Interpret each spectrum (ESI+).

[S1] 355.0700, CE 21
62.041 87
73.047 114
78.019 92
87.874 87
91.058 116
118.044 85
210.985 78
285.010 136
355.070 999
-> Reads as siloxane background ion. This scan alone may not settle the call. (p = 0.93). tR 25.0 min.

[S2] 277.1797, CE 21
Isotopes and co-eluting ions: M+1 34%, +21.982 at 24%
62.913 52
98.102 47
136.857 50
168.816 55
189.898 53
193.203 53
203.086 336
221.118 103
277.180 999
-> Ion formula probably C17H25O3+. This scan alone may not settle the call. tR 25.0 min.

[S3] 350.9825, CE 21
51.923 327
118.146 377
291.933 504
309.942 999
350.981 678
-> Reads as inorganic or metal-containing ion. (p = 0.65). tR 25.0 min.

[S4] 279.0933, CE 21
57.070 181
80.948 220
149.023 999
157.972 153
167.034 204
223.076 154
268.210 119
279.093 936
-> Ion formula probably C18H16OP+. The call may need more than this one scan. Some main peaks are unassigned, so the spectrum may be mixed. The spectrum may be mixed. tR 25.0 min.

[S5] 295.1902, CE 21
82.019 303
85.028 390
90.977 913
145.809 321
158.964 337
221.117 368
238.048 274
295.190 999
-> Ion formula probably C17H27O4+. This ion alone may not settle the call. The spectrum may be mixed. tR 25.0 min.

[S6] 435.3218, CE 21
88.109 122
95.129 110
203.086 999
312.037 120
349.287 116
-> Tentative formulas, best first: C25H43N2O4+ (score 0.32, explains 42%). tR 25.1 min.

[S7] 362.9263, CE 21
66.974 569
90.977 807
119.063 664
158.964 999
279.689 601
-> Reads as inorganic or metal-containing ion. (p = 0.65). tR 25.1 min.

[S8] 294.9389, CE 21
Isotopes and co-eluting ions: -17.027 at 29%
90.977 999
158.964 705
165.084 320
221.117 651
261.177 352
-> Probably not a sample metabolite as such: salt cluster ion, C4O4F6Na3+. This scan alone may not settle the call. (p = 0.93). tR 25.1 min.

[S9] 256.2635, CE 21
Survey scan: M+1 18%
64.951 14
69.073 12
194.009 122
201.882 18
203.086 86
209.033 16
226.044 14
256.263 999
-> Ion formula probably C16H34NO+. tR 25.1 min.

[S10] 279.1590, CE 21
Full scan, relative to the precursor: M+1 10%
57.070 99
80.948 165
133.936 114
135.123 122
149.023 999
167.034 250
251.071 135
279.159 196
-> [M+H]+ of C16H22O4; best candidate, uncertain: MEHP, CCCCC(CC)COC(=O)c1ccccc1C(=O)O. Class: Benzene and substituted derivatives. (p = 0.64). tR 25.1 min.
Structure candidates for C16H22O4 [M+H]+, most likely first: MEHP, CCCCC(CC)COC(=O)c1ccccc1C(=O)O: 0.64; Octyl hydrogen phthalate, CCCCCCCCOC(=O)c1ccccc1C(=O)O: 0.04; not listed: 0.32

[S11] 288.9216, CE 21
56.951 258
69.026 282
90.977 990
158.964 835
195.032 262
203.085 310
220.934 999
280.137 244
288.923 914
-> Reads as inorganic or metal-containing ion. This scan alone may not settle the call. (p = 0.78). tR 25.1 min.

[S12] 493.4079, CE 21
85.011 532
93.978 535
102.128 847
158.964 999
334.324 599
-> Ion formula probably C30H54NO4+. What was isolated is the M+1 isotope of that ion. tR 25.1 min.

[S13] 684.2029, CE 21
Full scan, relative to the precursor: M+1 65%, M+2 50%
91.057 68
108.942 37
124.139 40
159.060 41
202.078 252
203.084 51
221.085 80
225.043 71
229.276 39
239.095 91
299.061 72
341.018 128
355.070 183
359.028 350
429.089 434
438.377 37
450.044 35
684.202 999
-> Reads as siloxane background ion. (p = 0.95). tR 25.1 min.

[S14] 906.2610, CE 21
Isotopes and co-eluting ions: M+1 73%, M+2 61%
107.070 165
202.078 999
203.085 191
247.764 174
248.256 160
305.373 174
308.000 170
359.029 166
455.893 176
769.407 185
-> Reads as siloxane background ion. This scan alone may not settle the call. (p = 0.93). tR 25.1 min.

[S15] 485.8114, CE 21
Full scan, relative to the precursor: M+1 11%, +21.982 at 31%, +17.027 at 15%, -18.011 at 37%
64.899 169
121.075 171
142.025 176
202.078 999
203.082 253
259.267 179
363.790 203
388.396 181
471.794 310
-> Reads as inorganic or metal-containing ion. This scan alone may not settle the call. (p = 0.78). tR 25.1 min.

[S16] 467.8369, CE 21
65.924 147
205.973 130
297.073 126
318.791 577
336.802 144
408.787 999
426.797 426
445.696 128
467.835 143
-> Reads as inorganic or metal-containing ion. (p = 0.80). tR 25.1 min.

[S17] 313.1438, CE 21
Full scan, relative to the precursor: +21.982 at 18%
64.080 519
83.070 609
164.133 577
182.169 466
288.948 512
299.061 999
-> Ion formula probably C19H21O4+. This scan alone may not settle the call. Some main peaks are unassigned, so the spectrum may be mixed. tR 25.1 min.

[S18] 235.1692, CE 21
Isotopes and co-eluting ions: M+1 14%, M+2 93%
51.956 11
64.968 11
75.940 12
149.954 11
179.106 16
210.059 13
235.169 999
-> Ion formula probably C15H23O2+. tR 25.1 min.

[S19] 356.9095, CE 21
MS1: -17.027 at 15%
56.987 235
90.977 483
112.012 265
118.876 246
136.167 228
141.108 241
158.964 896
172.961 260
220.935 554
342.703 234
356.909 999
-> Reads as inorganic or metal-containing ion. (p = 0.65). tR 25.1 min.

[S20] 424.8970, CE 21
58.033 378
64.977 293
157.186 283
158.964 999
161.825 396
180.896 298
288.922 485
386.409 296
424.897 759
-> Reads as inorganic or metal-containing ion. (p = 0.65). tR 25.1 min.

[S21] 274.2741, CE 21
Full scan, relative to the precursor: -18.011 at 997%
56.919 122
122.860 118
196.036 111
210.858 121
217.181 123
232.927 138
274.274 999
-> Ion formula probably C16H36NO2+. tR 25.1 min.

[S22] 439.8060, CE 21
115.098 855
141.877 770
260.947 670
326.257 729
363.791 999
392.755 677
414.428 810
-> Reads as inorganic or metal-containing ion. This scan alone may not settle the call. (p = 0.78). tR 25.1 min.

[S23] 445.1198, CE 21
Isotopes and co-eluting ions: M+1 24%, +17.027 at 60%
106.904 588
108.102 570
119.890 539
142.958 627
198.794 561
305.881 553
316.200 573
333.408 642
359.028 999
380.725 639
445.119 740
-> Reads as siloxane background ion. This scan alone may not settle the call. (p = 0.93). tR 25.1 min.

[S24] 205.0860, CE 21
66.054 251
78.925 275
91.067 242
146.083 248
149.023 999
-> Ion formula probably C12H13O3+. tR 25.1 min.

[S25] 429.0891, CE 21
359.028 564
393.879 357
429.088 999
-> Reads as siloxane background ion. This scan alone may not settle the call. (p = 0.93) The spectrum may be mixed. tR 25.1 min.

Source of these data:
Organism: Homo sapiens; human cytomegalovirus
MS platform: Thermo Orbitrap Exploris 240
Preparation in this study: Cells scraped in cold 50% methanol, two chloroform extractions, dried under nitrogen, resuspended in chloroform:methanol:isopropanol 1:1:1. Reversed-phase Kinetex C18 LC, Orbitrap Exploris 240, positive mode.
Treatment: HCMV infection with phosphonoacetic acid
Material: cultured primary fibroblast cells
Method: positive mode, reversed phase C18
Dose: 100 ug/mL
Strain: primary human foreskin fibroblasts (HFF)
Time: 72 hours post infection
Project: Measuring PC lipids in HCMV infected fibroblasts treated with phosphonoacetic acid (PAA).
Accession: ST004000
